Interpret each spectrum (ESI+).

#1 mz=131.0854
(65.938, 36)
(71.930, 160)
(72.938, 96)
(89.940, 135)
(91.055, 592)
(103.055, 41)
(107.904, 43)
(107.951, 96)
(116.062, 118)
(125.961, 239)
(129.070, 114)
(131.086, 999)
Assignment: Composition C10H11+; not identified further. RT 284 s.

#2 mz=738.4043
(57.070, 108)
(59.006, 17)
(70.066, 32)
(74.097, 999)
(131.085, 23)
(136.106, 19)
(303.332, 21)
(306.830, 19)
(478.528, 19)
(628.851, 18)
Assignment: By mass alone: 74.097 C4H12N+. Candidate ion formulas, none certain: C38H60NO13+, score 0.10. RT 262 s.

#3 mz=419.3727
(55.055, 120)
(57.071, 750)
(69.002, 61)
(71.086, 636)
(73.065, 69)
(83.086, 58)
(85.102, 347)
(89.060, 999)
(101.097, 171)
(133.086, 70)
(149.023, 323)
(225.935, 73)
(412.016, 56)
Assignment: Ion formula probably C24H51O5+. RT 387 s.
Chance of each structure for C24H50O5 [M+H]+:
  2-[2-[2-(2-hexadecoxyethoxy)ethoxy]ethoxy]ethanol, CCCCCCCCCCCCCCCCOCCOCCOCCOCCO, p=49%
  something else, p=51%
Fragment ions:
  101.097 = C6H13O+
  85.102 = C6H13+
  83.086 = C6H11+
  73.065 = C4H9O+
  71.086 = C5H11+
  57.071 = C4H9+
  55.055 = C4H7+

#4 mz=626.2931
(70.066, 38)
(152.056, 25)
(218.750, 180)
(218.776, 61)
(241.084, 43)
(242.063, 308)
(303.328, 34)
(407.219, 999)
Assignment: Candidate ion formulas, none certain: C32H45NNaO10+, score 0.32. RT 294 s.

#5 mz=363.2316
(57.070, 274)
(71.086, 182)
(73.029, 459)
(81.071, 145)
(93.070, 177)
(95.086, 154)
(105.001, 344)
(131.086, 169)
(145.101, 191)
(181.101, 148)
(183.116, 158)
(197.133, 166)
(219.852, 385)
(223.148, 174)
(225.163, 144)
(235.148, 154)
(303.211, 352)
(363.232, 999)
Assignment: Ion formula probably C25H31O2+. RT 347 s.
Fragment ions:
  363.232 = precursor
  303.211 = C23H27+ loss of C2H4O2
  235.148 = C18H19+
  225.163 = C17H21+
  223.148 = C17H19+
  197.133 = C15H17+
  181.101 = C14H13+
  145.101 = C11H13+
  131.086 = C10H11+
  95.086 = C7H11+
  93.070 = C7H9+
  81.071 = C6H9+
  73.029 = C3H5O2+
  71.086 = C5H11+
  57.070 = C4H9+

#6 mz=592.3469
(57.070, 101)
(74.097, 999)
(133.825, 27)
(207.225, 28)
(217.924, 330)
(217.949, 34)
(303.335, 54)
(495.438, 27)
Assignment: By mass alone: 74.097 C4H12N+, 57.070 C4H9+. RT 275 s.

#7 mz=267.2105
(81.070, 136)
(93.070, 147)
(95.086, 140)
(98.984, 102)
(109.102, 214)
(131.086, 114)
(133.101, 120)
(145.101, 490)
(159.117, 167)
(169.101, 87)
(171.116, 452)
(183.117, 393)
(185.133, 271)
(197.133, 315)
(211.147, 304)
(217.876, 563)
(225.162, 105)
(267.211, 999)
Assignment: Composition C20H27+; not identified further. RT 347 s.
Fragment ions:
  267.211 = precursor
  211.147 = C16H19+ loss of C4H8
  197.133 = C15H17+ loss of C5H10
  185.133 = C14H17+ loss of C6H10
  183.117 = C14H15+ loss of C6H12
  171.116 = C13H15+ loss of C7H12
  169.101 = C13H13+ loss of C7H14
  159.117 = C12H15+
  145.101 = C11H13+
  133.101 = C10H13+
  131.086 = C10H11+
  109.102 = C8H13+
  95.086 = C7H11+
  93.070 = C7H9+
  81.070 = C6H9+

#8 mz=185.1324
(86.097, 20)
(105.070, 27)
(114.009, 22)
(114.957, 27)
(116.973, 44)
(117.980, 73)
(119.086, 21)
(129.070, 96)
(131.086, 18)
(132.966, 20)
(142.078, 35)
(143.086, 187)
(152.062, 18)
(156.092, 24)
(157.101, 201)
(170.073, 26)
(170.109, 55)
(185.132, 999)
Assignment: Precursor loses C2H4 to 157.101, C3H6 to 143.086, C4H8 to 129.070. By mass alone: 157.101 C12H13+, 143.086 C11H11+, 131.086 C10H11+, 129.070 C10H9+, 119.086 C9H11+, 105.070 C8H9+. RT 344 s.

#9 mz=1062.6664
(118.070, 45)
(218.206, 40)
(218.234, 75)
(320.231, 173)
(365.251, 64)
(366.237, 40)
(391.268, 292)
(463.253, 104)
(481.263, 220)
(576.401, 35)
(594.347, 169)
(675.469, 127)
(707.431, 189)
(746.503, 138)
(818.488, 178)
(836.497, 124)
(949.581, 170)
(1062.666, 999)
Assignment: [M+Na]+ of C52H93N7O14; a weak lead is CC(C)CCCCCCCCC(O)CC(=O)NC(CCC(=O)O)C(=O)NC(CC(C)C)C(=O)NC(CC(C)C)C(=O)NC(C(=O)NC(CC(=O)O)C(=O)NC(CC(C)C)C(=O)NC(CC(C)C)C(=O)O)C(C)C or something close to it. Likely class: Carboxylic acids and derivatives. RT 360 s.
Fragment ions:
  1062.666 = precursor
  365.251 = C14H33N6O5+
  320.231 = C16H31N3NaO2+
  218.234 = C10H28N5+

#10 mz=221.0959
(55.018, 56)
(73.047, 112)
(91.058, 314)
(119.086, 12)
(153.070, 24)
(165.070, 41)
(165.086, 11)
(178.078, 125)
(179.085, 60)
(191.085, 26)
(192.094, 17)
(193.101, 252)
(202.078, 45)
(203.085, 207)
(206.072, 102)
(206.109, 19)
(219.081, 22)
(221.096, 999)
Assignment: Composition C16H13O+; not identified further. RT 296 s.
Fragment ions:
  221.096 = precursor
  206.072 = C15H10O+•
  203.085 = C16H11+ loss of H2O
  202.078 = C16H10+•
  193.101 = C15H13+ loss of CO
  191.085 = C15H11+ loss of CH2O
  179.085 = C14H11+ loss of C2H2O
  178.078 = C14H10+•
  165.070 = C13H9+ loss of C3H4O
  153.070 = C12H9+ loss of C4H4O
  55.018 = C3H3O+

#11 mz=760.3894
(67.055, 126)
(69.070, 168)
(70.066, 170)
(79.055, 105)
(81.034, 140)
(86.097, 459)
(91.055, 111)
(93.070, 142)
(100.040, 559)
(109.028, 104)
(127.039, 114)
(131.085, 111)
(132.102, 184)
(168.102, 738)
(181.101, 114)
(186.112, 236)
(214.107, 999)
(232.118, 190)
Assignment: Ion formula probably C40H58NO13+. RT 280 s.
Fragment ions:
  232.118 = C10H18NO5+
  214.107 = C10H16NO4+
  186.112 = C9H16NO3+
  181.101 = C14H13+
  168.102 = C9H14NO2+
  132.102 = C6H14NO2+
  131.085 = C10H11+
  127.039 = C6H7O3+
  109.028 = C6H5O2+
  100.040 = C4H6NO2+
  93.070 = C7H9+
  91.055 = C7H7+
  86.097 = C5H12N+
  81.034 = C5H5O+
  79.055 = C6H7+
  70.066 = C4H8N+
  69.070 = C5H9+
  67.055 = C5H7+

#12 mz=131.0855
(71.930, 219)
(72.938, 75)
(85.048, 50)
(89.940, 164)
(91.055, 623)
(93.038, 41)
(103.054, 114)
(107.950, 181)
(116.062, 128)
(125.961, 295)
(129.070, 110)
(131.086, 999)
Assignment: Composition C10H11+; not identified further. May be an in-source fragment. RT 260 s.

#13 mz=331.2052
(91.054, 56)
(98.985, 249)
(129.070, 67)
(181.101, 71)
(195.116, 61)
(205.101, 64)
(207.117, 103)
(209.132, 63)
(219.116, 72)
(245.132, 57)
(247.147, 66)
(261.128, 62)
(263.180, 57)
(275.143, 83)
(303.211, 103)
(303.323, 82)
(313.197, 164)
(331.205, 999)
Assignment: Ion formula probably C24H27O+. A better scan would help confirm this. RT 296 s.
Fragment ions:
  331.205 = precursor
  303.211 = C23H27+ loss of CO
  275.143 = C20H19O+ loss of C4H8
  263.180 = C20H23+ loss of C4H4O
  261.128 = C19H17O+ loss of C5H10
  247.147 = C19H19+ loss of C5H8O
  245.132 = C19H17+ loss of C5H10O
  219.116 = C17H15+
  209.132 = C16H17+
  207.117 = C16H15+
  205.101 = C16H13+
  181.101 = C14H13+
  129.070 = C10H9+
  91.054 = C7H7+

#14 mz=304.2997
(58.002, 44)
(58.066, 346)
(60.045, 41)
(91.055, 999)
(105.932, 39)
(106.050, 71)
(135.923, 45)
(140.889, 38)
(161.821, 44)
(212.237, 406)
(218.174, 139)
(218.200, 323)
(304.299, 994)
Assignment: Composition C21H38N+; not identified further. Likely class: Benzene and substituted derivatives. A better scan would help confirm this. RT 239 s.
Fragment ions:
  304.299 = precursor
  212.237 = C14H30N+ loss of C7H8
  91.055 = C7H7+
  58.066 = C3H8N+

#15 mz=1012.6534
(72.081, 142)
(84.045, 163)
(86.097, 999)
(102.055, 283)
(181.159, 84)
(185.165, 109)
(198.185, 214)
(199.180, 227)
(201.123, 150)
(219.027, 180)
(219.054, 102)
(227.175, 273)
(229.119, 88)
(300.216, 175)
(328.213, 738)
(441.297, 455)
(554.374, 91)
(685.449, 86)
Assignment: Ion C50H90N7O14+, likely [M+H]+ of C50H89N7O14; structure open. RT 352 s.
Chance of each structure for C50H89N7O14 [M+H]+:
  CCCCCCCCCC(O)CC(=O)NC(CCC(=O)O)C(=O)NC(CC(C)C)C(=O)NC(CC(C)C)C(=O)NC(C(=O)NC(CC(=O)O)C(=O)NC(CC(C)C)C(=O)NC(CC(C)C)C(=O)O)C(C)C (in silico), p=19%
  something else, p=81%
Fragment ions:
  328.213 = C18H26N5O+
  227.175 = C12H23N2O2+
  201.123 = C9H17N2O3+
  199.180 = C11H23N2O+
  185.165 = C10H21N2O+
  181.159 = C12H21O+
  102.055 = C4H8NO2+
  86.097 = C5H12N+
  84.045 = C4H6NO+
  72.081 = C4H10N+

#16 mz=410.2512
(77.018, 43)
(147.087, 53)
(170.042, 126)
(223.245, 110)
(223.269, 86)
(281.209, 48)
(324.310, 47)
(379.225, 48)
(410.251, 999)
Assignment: Composition C20H37NNaO6+; not identified further. A better scan would help confirm this. RT 326 s.

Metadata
Listed for the study as a whole: Botrytis cinerea, Bacillus subtilis
Mass spectrometer: Q Exactive HF
Preparation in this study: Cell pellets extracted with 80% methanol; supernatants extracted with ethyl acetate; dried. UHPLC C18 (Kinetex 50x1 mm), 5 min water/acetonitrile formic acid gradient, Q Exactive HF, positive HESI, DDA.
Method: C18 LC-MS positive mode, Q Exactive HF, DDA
Data set: Botrytis-Bacillus - Interaction
Tags: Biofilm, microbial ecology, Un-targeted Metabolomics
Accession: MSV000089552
